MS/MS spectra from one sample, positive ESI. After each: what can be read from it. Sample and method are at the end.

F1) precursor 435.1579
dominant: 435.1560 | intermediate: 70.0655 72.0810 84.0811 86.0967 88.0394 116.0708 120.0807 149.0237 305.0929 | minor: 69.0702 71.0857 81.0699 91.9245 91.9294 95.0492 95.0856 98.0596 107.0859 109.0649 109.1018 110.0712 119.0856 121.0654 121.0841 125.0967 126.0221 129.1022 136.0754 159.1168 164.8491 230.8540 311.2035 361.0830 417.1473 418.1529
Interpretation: Likely formula C19H28N2O6S ([M+Na]+, ion C19H28N2NaO6S+). A better scan would help confirm this. Estimated probability 0.78. Observed at 2.7 min.
Peak formulas, by exact mass: 69.0702: C5H9+; 70.0655: C4H8N+; 71.0857: C5H11+; 72.0810: C4H10N+; 81.0699: C6H9+; 84.0811: C5H10N+; 86.0967: C5H12N+; 88.0394: C3H6NO2+; 95.0492: C6H7O+; 95.0856: C7H11+; 98.0596: C5H8NO+; 107.0859: C8H11+; 109.0649: C7H9O+; 109.1018: C8H13+; 116.0708: C5H10NO2+; 119.0856: C9H11+; 120.0807: C8H10N+; 121.0654: C8H9O+; 125.0967: C8H13O+; 126.0221: C2H8NO3S+; 129.1022: C6H13N2O+; 136.0754: C8H10NO+; 149.0237: C8H5O3+; 159.1168: C12H15+; 305.0929: C13H18N2NaO3S+ loss of C6H10O3; 361.0830: C15H18N2NaO5S+ loss of C4H10O; 417.1473: C19H26N2NaO5S+ loss of H2O; 435.1560: precursor
Structure candidates for C19H28N2O6S [M+Na]+, most likely first: CC(C)(CO)C(O)C(=O)NCCC(=O)NCCSC(=O)C(O)c1ccccc1 (in silico) 0.12; CC(C)(CO)C(O)C(=O)NCCC(=O)NCCSC(=O)Cc1ccc(O)cc1 (in silico) 0.03; none of these 0.85

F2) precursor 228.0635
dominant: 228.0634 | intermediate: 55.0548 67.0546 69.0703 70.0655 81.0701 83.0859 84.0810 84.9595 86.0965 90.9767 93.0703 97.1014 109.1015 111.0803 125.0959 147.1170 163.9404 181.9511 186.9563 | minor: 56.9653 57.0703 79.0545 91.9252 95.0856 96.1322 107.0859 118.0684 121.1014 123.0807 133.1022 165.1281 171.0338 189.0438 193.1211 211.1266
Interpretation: Ion formula C11H11NNaO3+; adduct and structure open. This ion alone may not settle the call. Observed at 2.7 min.

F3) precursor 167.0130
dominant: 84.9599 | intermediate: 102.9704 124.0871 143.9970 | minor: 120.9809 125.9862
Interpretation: Reads as inorganic or metal-containing ion. Estimated probability 0.80. Observed at 2.7 min.

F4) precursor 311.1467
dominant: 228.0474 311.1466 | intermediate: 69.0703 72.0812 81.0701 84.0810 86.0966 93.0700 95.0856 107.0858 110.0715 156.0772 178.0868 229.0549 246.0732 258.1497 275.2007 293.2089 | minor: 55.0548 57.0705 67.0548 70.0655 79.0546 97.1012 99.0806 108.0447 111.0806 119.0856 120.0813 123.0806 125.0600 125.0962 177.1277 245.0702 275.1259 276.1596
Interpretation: Precursor loses 2 H2O to 275.1259. Small ions: 120.0813 C8H10N+, 119.0856 C9H11+, 107.0858 C8H11+, 97.1012 C7H13+, 95.0856 C7H11+, 93.0700 C7H9+, 86.0966 C5H12N+, 84.0810 C5H10N+, 81.0701 C6H9+, 79.0546 C6H7+, 72.0812 C4H10N+, 70.0655 C4H8N+, 69.0703 C5H9+, 67.0548 C5H7+, 57.0705 C4H9+, 55.0548 C4H7+. Possible markers: 84.0810 (lysine or pipecolate immonium). No confident formula. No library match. Observed at 2.8 min.

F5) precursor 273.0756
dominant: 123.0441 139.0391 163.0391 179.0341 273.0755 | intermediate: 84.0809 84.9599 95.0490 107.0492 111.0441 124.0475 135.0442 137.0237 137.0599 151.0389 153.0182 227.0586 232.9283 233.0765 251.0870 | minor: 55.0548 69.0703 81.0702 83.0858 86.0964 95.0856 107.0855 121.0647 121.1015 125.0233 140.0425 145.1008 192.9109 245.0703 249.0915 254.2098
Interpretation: [M+H]+ of C15H12O5; a weak lead is BIDD:ER0071, O=C1c2c(O)cc(O)cc2OCC1c1ccc(O)cc1 or something close to it. Likely class: Isoflavonoids. Estimated probability 0.51. Observed at 2.8 min.
Peak formulas, by exact mass: 95.0490: C6H7O+ loss of C9H6O4; 107.0492: C7H7O+ loss of C8H6O4; 111.0441: C6H7O2+ loss of C9H6O3; 123.0441: C7H7O2+ loss of C8H6O3; 135.0442: C8H7O2+ loss of C7H6O3; 137.0237: C7H5O3+ loss of C8H8O2; 137.0599: C8H9O2+ loss of C7H4O3; 139.0391: C7H7O3+ loss of C8H6O2; 151.0389: C8H7O3+ loss of C7H6O2; 153.0182: C7H5O4+ loss of C8H8O; 163.0391: C9H7O3+ loss of C6H6O2; 179.0341: C9H7O4+ loss of C6H6O; 273.0755: precursor
Structure candidates for C15H12O5 [M+H]+, most likely first: BIDD:ER0071, O=C1c2c(O)cc(O)cc2OCC1c1ccc(O)cc1 0.27; 6-Hydroxydihydrodaidzein, O=C1c2cc(O)c(O)cc2OCC1c1ccc(O)cc1 0.23; 7,8-dihydroxy-3-(4-hydroxyphenyl)-3,4-dihydrochromen-2-one, O=C1Oc2c(ccc(O)c2O)CC1c1ccc(O)cc1 0.07; 8-Hydroxydihydrodaidzein, O=C1c2ccc(O)c(O)c2OCC1c1ccc(O)cc1 0.05; none of these 0.38

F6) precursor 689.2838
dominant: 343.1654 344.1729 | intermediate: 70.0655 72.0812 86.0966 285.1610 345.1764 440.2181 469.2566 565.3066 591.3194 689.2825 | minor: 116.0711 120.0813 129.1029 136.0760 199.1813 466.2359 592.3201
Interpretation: Small ions: 86.0966 C5H12N+, 72.0812 C4H10N+, 70.0655 C4H8N+. Possible markers: 86.0966 (leucine or isoleucine immonium). No confident formula. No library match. Observed at 2.8 min.

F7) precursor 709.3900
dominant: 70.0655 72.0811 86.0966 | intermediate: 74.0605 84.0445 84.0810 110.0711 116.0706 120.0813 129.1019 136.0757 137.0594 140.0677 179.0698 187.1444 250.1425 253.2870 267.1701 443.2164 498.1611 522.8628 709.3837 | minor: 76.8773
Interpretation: Small ions: 120.0813 C8H10N+, 116.0706 C5H10NO2+, 86.0966 C5H12N+, 84.0810 C5H10N+, 84.0445 C4H6NO+, 74.0605 C3H8NO+, 72.0811 C4H10N+, 70.0655 C4H8N+. Possible markers: 120.0813 (phenylalanine immonium), 86.0966 (leucine or isoleucine immonium), 70.0655 (proline immonium). No confident formula. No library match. Observed at 2.8 min.

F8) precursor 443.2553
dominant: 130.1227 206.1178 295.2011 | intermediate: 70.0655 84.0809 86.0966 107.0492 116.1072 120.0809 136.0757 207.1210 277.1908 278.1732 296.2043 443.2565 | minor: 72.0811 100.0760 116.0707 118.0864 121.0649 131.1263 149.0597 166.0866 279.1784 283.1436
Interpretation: Likely formula C25H34N2O5 ([M+H]+, ion C25H35N2O5+). Estimated probability 0.81. Observed at 2.8 min.
Peak formulas, by exact mass: 70.0655: C4H8N+; 72.0811: C4H10N+; 84.0809: C5H10N+; 86.0966: C5H12N+; 107.0492: C7H7O+; 116.1072: C6H14NO+; 118.0864: C5H12NO2+; 120.0809: C8H10N+; 130.1227: C7H16NO+; 136.0757: C8H10NO+; 149.0597: C9H9O2+; 206.1178: C12H16NO2+; 277.1908: C16H25N2O2+ loss of C9H10O3; 278.1732: C16H24NO3+ loss of C9H11NO2; 295.2011: C16H27N2O3+ loss of C9H8O2; 443.2565: precursor
Structure candidates for C25H34N2O5 [M+H]+, most likely first: O=C(CCc1ccc(O)cc1)NCCCN(CCCCO)C(=O)CCc1ccc(O)cc1 (in silico) 0.18; none of these 0.82

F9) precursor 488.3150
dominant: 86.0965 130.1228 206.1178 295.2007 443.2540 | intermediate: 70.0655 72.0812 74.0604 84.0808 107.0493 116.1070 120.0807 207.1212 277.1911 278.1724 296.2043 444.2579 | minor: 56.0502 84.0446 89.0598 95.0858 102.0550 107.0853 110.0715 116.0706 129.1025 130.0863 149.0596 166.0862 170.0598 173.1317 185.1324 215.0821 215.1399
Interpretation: Small ions: 120.0807 C8H10N+, 86.0965 C5H12N+, 84.0808 C5H10N+, 74.0604 C3H8NO+, 72.0812 C4H10N+, 70.0655 C4H8N+. Possible markers: 120.0807 (phenylalanine immonium), 86.0965 (leucine or isoleucine immonium), 70.0655 (proline immonium). No confident formula. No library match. Observed at 2.8 min.

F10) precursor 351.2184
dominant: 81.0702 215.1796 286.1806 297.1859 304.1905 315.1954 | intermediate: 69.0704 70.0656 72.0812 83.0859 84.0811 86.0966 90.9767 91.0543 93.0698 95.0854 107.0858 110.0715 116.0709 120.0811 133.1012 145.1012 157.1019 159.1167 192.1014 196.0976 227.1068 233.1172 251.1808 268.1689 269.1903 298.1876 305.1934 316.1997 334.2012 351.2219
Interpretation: Precursor loses 3 H2O to 297.1859. Small ions: 159.1167 C12H15+, 157.1019 C12H13+, 145.1012 C11H13+, 133.1012 C10H13+, 120.0811 C8H10N+, 116.0709 C5H10NO2+, 107.0858 C8H11+, 95.0854 C7H11+, 93.0698 C7H9+, 91.0543 C7H7+, 86.0966 C5H12N+, 84.0811 C5H10N+, 83.0859 C6H11+, 81.0702 C6H9+, 72.0812 C4H10N+, 70.0656 C4H8N+, 69.0704 C5H9+. Possible markers: 120.0811 (phenylalanine immonium), 91.0543 (benzyl or tropylium), 86.0966 (leucine or isoleucine immonium). No confident formula. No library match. Observed at 2.8 min.

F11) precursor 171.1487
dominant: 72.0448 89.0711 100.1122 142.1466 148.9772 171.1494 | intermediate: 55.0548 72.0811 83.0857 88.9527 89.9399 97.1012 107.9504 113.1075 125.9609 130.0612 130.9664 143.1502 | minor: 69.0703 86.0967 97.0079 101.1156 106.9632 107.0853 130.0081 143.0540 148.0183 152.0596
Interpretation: Likely formula C9H18N2O ([M+H]+, ion C9H19N2O+). Estimated probability 0.89. Observed at 2.8 min.
Peak formulas, by exact mass: 55.0548: C4H7+ loss of C5H12N2O; 72.0448: C3H6NO+ loss of C6H13N; 72.0811: C4H10N+ loss of C5H9NO; 83.0857: C6H11+ loss of C3H8N2O; 86.0967: C5H12N+ loss of C4H7NO; 89.0711: C3H9N2O+ loss of C6H10; 97.1012: C7H13+ loss of C2H6N2O; 100.1122: C6H14N+ loss of C3H5NO; 113.1075: C6H13N2+ loss of C3H6O; 171.1494: precursor
Structure candidates for C9H18N2O [M+H]+, most likely first: 3-Cyclohexyl-1,1-dimethylurea, CN(C)C(=O)NC1CCCCC1 0.32; 1-Cyclohexyl-3-ethylurea, CCNC(=O)NC1CCCCC1 0.04; none of these 0.64

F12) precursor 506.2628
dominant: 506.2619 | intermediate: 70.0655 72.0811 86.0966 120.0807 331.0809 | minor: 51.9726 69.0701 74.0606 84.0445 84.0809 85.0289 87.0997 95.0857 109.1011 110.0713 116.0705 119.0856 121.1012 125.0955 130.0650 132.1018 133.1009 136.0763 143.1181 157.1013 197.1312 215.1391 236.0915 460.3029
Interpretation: Likely formula C24H41N3O6 ([M+K]+, ion C24H41KN3O6+). Likely class: Carboxylic acids and derivatives. This ion alone may not settle the call. Estimated probability 0.82. Observed at 2.8 min.
Peak formulas, by exact mass: 69.0701: C5H9+; 70.0655: C4H8N+; 72.0811: C4H10N+; 74.0606: C3H8NO+; 84.0445: C4H6NO+; 84.0809: C5H10N+; 85.0289: C4H5O2+; 86.0966: C5H12N+; 95.0857: C7H11+; 109.1011: C8H13+; 110.0713: C5H8N3+; 116.0705: C5H10NO2+; 119.0856: C9H11+; 120.0807: C8H10N+; 121.1012: C9H13+; 125.0955: C8H13O+; 130.0650: C9H8N+; 132.1018: C6H14NO2+; 133.1009: C10H13+; 136.0763: C8H10NO+; 143.1181: C7H15N2O+; 157.1013: C12H13+; 215.1391: C10H19N2O3+; 236.0915: C12H14NO4+; 331.0809: C15H18KNO5+•; 506.2619: precursor

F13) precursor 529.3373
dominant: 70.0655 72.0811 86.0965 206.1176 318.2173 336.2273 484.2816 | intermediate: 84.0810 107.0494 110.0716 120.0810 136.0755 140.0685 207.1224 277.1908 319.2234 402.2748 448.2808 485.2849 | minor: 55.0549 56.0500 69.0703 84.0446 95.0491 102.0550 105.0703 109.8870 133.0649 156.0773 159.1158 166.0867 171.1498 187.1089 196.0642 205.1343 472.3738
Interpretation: Precursor loses C2H7N to 484.2816. Small ions: 120.0810 C8H10N+, 86.0965 C5H12N+, 84.0810 C5H10N+, 72.0811 C4H10N+, 70.0655 C4H8N+. Possible markers: 120.0810 (phenylalanine immonium), 86.0965 (leucine or isoleucine immonium), 70.0655 (proline immonium). No confident formula. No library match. Observed at 2.8 min.

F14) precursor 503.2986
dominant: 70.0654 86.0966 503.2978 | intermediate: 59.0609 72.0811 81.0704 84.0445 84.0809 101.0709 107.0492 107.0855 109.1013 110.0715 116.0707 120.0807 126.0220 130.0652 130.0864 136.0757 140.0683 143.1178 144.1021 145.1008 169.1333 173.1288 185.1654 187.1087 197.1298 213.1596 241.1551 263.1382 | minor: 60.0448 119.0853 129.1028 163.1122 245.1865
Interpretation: Small ions: 145.1008 C11H13+, 130.0652 C9H8N+, 120.0807 C8H10N+, 119.0853 C9H11+, 116.0707 C5H10NO2+, 109.1013 C8H13+, 107.0855 C8H11+, 101.0709 C4H9N2O+, 86.0966 C5H12N+, 84.0809 C5H10N+, 84.0445 C4H6NO+, 81.0704 C6H9+, 72.0811 C4H10N+, 70.0654 C4H8N+, 60.0448 C2H6NO+, 59.0609 C2H7N2+. Possible markers: 120.0807 (phenylalanine immonium), 86.0966 (leucine or isoleucine immonium), 84.0809 (lysine or pipecolate immonium). No confident formula. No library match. Observed at 2.8 min.

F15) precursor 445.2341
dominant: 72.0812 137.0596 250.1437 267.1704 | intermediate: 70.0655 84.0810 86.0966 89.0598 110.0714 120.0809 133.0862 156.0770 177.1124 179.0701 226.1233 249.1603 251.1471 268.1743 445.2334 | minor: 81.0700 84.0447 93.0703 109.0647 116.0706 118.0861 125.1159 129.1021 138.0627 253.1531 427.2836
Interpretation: [M+H]+ of C24H32N2O6; best candidate, uncertain: JBIR-94, COc1cc(CCC(=O)NCCCCNC(=O)CCc2ccc(O)c(OC)c2)ccc1O. Likely class: Phenols. Estimated probability 0.60. Observed at 2.9 min.
Peak formulas, by exact mass: 70.0655: C4H8N+; 72.0812: C4H10N+; 84.0810: C5H10N+; 86.0966: C5H12N+; 120.0809: C8H10N+; 137.0596: C8H9O2+; 179.0701: C10H11O3+; 226.1233: C15H16NO+; 249.1603: C14H21N2O2+ loss of C10H12O4; 250.1437: C14H20NO3+ loss of C10H13NO3; 267.1704: C14H23N2O3+ loss of C10H10O3; 445.2334: precursor
Structure candidates for C24H32N2O6 [M+H]+, most likely first: JBIR-94, COc1cc(CCC(=O)NCCCCNC(=O)CCc2ccc(O)c(OC)c2)ccc1O 0.60; COc1ccc(CCC(=O)NCCCCNC(=O)CCc2ccc(OC)c(O)c2)cc1O (in silico) 0.03; none of these 0.37

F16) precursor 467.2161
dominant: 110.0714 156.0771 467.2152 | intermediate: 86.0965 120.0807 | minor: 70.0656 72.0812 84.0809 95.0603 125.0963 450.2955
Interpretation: [M+Na]+ of C24H32N2O6; best candidate, uncertain: JBIR-94, COc1cc(CCC(=O)NCCCCNC(=O)CCc2ccc(O)c(OC)c2)ccc1O. Likely class: Phenols. This ion alone may not settle the call. Estimated probability 0.56. Observed at 2.9 min.
Peak formulas, by exact mass: 70.0656: C4H8N+; 86.0965: C5H12N+; 95.0603: C5H7N2+; 120.0807: C8H10N+; 467.2152: precursor

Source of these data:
Species: Mus musculus
MS platform: Q Exactive
Study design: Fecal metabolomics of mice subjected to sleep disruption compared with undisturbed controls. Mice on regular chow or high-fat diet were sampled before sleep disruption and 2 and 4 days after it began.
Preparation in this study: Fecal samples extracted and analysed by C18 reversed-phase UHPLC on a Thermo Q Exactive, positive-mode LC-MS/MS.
Treatment: control (no sleep disruption)
Medium: regular chow diet
Method: C18 RP UHPLC, Q Exactive, positive mode
Material: feces
Latitude and longitude as deposited: 42.06 N, 87.67 W
Time: day 4 of sleep disruption
Strain: C57BL/6N
Title: ONR MouseStudy
